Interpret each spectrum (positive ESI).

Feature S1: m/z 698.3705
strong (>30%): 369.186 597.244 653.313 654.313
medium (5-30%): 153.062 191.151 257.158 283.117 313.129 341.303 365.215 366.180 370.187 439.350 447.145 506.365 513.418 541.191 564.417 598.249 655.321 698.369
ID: Tentative formulas, best first: C35H56NO13+, score 0.19. Neutral losses: C2H7N to 653.313. tR 8.6 min.

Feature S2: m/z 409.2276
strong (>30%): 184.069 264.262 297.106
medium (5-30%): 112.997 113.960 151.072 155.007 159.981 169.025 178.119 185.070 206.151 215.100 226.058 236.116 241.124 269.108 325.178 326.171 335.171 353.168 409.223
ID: Neutral losses: C8H13NO5 to 206.151. tR 9.4 min.

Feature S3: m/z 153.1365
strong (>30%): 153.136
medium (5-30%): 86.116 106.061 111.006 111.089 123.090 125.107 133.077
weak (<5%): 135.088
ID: Neutral losses: C3H6 to 111.089. By mass alone: 125.107 C7H13N2+. tR 14.0 min.

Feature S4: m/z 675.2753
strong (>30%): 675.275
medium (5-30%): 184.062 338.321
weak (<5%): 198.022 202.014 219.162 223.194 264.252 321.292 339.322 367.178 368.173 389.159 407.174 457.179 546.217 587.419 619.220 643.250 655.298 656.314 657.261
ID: Neutral losses: H2O to 657.261, CH4O to 643.250. tR 10.6 min.

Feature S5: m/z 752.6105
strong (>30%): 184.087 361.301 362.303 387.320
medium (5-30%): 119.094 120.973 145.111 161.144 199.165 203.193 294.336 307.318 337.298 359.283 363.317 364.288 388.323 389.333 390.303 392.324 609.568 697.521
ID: Tentative formulas, best first: C41H87NO8P+, score 0.11. tR 12.6 min.

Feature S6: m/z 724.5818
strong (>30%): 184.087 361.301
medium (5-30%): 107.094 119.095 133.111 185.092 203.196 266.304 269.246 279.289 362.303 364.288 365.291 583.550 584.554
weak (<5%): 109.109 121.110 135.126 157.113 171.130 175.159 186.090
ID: Tentative formulas, best first: C39H83NO8P+, score 0.25. tR 12.3 min.

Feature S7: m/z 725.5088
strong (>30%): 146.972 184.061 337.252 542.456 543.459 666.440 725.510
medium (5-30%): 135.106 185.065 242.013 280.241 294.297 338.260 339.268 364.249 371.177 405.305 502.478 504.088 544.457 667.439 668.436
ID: Neutral losses: C3H9N to 666.440. tR 10.8 min.

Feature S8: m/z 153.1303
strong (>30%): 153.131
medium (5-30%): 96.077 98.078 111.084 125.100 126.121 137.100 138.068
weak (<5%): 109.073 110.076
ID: Neutral losses: C2H4 to 125.100, C3H6 to 111.084. tR 15.6 min.

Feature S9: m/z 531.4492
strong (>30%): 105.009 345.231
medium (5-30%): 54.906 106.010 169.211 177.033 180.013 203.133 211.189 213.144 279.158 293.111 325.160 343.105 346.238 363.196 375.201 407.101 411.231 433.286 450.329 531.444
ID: Tentative formulas, best first: C33H59N2O3+, score 0.10. tR 12.4 min.

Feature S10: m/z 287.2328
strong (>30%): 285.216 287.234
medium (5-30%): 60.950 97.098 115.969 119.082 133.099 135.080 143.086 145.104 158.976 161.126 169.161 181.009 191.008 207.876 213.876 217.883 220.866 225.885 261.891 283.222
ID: No annotation. tR 7.8 min.

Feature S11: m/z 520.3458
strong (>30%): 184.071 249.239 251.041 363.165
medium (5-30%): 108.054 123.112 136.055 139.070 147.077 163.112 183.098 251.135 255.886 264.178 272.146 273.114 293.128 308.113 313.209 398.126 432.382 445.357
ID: By mass alone: 163.112 C11H15O+. tR 9.5 min.

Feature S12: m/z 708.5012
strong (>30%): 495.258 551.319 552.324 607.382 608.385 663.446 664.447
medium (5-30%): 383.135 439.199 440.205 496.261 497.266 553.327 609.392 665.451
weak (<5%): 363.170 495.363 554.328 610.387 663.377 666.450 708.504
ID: Tentative formulas, best first: C38H71NNaO9+, score 0.09. Neutral losses: C2H7N to 663.446. tR 14.0 min.

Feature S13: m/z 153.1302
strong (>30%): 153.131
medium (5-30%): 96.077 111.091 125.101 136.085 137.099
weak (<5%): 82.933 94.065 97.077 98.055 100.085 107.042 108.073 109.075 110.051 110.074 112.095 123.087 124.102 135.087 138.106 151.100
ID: Neutral losses: C2H7N to 108.073. tR 16.1 min.

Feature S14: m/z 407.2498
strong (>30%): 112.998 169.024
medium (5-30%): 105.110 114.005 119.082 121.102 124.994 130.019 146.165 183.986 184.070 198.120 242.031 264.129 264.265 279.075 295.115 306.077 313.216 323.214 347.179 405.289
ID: By mass alone: 146.165 C7H20N3+. tR 7.2 min.

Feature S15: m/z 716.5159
strong (>30%): 184.072 [C5H15NO4P+] 575.498 [C37H67O4+ loss of C2H8NO4P] 576.500
medium (5-30%): 109.100 [C8H13+] 239.235 [C16H31O+] 306.277 [C20H36NO+] 313.270 577.507
weak (<5%): 95.084 121.100 [C9H13+] 123.115 137.130 147.117 149.131 237.218 245.227 247.239 263.235 [C18H31O+] 264.236 282.276 337.271 [C21H37O3+] 339.285
ID: Tentative composition C39H75NO8P+. A better scan would help confirm this. tR 12.0 min.

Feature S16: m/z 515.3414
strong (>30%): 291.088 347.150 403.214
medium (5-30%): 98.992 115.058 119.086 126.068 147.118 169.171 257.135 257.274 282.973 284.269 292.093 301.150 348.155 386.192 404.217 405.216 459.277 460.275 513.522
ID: Neutral losses: C4H8 to 459.277. By mass alone: 147.118 C11H15+, 119.086 C9H11+. tR 11.3 min.

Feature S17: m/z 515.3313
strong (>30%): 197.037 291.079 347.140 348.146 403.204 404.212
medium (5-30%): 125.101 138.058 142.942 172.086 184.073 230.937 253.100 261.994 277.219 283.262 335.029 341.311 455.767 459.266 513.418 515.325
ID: Neutral losses: C4H8 to 459.266. tR 11.4 min.

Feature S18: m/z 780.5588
strong (>30%): 184.072 [C5H15NO4P+]
medium (5-30%): 146.979 185.075 361.270 [C23H37O3+] 389.300 392.285 595.462 597.468 719.456 778.528
weak (<5%): 119.084 123.116 147.119 187.146 294.314 307.298 362.271 363.286 573.486 641.582 720.455 723.485
ID: Tentative composition C44H79NO8P+. A better scan would help confirm this. tR 11.5 min.

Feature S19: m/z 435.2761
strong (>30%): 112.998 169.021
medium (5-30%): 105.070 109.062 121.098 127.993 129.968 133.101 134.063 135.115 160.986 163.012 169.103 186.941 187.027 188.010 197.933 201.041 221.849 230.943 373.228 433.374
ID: By mass alone: 133.101 C10H13+, 105.070 C8H9+. tR 8.4 min.

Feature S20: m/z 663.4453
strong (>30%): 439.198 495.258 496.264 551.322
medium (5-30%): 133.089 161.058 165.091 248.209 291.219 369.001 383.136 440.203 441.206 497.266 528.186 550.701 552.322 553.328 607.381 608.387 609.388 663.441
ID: Tentative formulas, best first: C38H63O9+, score 0.29. Neutral losses: C4H8 to 607.381. tR 14.0 min.

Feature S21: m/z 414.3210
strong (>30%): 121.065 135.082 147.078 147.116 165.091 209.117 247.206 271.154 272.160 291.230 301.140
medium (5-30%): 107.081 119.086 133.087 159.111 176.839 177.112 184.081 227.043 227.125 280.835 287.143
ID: Tentative composition C23H44NO5+. Some main peaks are unassigned, so the spectrum may be mixed. tR 7.1 min.

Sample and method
Organism or sample type: Homo sapiens
Instrument: maXis
Material: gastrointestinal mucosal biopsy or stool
Method: organic extract, maXis
Data set: Human dataset
Tags: Human, Gastrointestinal tract
MassIVE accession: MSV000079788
